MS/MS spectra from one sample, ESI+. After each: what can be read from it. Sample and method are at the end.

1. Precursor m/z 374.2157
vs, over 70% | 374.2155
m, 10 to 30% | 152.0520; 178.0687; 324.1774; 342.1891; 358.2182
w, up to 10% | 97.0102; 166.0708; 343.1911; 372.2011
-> Candidate ion formulas, none certain: C22H32NO2S+ (86% of fragment height). If right, neutral C22H31NO2S, [M+H]+. Under C22H32NO2S+: fragments: 342.1891 C21H28NOS+, 324.1774 C21H26NS+, 97.0102 C5H5S+. Mass differences fit CH4O to 342.1891. Retention 447 s.

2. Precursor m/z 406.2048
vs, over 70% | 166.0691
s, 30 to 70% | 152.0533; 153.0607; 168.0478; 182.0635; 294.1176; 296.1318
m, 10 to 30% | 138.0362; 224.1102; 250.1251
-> Likely formula C22H31NO4S ([M+H]+, ion C22H32NO4S+). Estimated probability 0.74. Retention 456 s.
Peak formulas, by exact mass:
  182.0635 C9H12NOS+
  250.1251 C14H20NOS+
  294.1176 C15H20NO3S+
  296.1318 C15H22NO3S+

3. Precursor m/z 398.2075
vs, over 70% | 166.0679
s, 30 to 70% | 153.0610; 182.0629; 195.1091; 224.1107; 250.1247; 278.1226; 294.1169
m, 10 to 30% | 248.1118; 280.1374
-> No annotation. Retention 438 s.

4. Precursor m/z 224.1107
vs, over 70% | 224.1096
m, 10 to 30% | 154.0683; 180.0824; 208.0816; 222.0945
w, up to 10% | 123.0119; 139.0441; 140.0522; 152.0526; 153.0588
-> Likely formula C12H17NOS ([M+H]+, ion C12H18NOS+). Retention 451 s.

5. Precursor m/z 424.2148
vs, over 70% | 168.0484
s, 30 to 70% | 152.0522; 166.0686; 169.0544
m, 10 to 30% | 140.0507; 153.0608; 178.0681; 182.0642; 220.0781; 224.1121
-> Best ion formula, uncertain: C22H34NO5S+. This ion alone may not settle the call. Estimated probability 0.60. Retention 458 s.
Peak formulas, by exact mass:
  182.0642 C9H12NOS+
  220.0781 C12H14NOS+

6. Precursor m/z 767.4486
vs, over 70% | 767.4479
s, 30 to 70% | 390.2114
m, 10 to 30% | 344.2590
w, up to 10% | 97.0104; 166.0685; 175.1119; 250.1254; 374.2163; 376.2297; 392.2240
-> Unknown. Retention 430 s.

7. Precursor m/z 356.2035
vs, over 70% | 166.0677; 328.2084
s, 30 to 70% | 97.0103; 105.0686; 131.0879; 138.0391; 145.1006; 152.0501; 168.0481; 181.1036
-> Candidate ion formulas, none certain: C22H30NOS+ (65% of fragment height). Mass differences fit CO to 328.2084. By mass alone: 145.1006 C11H13+. Retention 463 s.

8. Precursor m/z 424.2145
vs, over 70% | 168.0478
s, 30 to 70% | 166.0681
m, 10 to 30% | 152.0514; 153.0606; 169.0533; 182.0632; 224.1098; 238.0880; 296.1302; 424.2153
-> Best ion formula, uncertain: C22H34NO5S+. This ion alone may not settle the call. Estimated probability 0.61. Retention 428 s.
Peak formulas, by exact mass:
  182.0632 C9H12NOS+
  238.0880 C12H16NO2S+
  296.1302 C15H22NO3S+
  424.2153 C22H34NO5S+ (precursor)

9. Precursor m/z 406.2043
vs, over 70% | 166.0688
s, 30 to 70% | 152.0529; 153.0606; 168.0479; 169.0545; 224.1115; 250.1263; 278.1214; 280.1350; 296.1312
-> Likely formula C22H31NO4S ([M+H]+, ion C22H32NO4S+). Estimated probability 0.74. Retention 425 s.
Peak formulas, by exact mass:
  169.0545 C8H11NOS+•
  250.1263 C14H20NOS+
  278.1214 C15H20NO2S+
  280.1350 C15H22NO2S+
  296.1312 C15H22NO3S+

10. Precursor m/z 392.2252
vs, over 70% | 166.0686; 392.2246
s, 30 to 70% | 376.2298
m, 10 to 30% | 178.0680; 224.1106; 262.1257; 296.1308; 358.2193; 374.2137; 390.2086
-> Best ion formula, uncertain: C22H34NO3S+. Estimated probability 0.77. Retention 428 s.
Peak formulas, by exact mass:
  262.1257 C15H20NOS+
  296.1308 C15H22NO3S+ loss of C7H12
  374.2137 C22H32NO2S+ loss of H2O
  392.2246 C22H34NO3S+ (precursor)

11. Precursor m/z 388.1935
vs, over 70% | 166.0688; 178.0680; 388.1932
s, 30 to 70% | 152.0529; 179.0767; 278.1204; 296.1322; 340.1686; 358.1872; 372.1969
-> No confident match or formula. Retention 436 s.

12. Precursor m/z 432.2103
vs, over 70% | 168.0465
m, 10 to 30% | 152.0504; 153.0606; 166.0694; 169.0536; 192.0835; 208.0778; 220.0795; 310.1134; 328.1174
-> No annotation. Retention 429 s.

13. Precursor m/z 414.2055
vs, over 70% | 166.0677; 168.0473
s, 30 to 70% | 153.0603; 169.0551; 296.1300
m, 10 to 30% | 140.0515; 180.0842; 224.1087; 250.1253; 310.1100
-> Candidate ion formulas, none certain: C19H32N3O5S+ (92% of fragment height). Retention 429 s.

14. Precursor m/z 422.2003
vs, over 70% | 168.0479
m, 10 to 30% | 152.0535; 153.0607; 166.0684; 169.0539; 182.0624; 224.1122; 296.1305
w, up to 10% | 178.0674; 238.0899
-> Candidate ion formulas, none certain: C22H32NO5S+ (91% of fragment height). Under C22H32NO5S+: peaks explained: 296.1305 C15H22NO3S+, 238.0899 C12H16NO2S+, 182.0624 C9H12NOS+. Retention 425 s.

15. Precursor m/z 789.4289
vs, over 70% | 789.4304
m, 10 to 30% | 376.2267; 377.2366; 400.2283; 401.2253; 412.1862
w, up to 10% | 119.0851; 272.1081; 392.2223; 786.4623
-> By mass alone: 119.0851 C9H11+. Retention 431 s.

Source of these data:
Organism: Cyanobacteria
Instrument: maXis
Title: Cyanobacteria Plate 32 33 34
Tags: cyanobacterial extracts
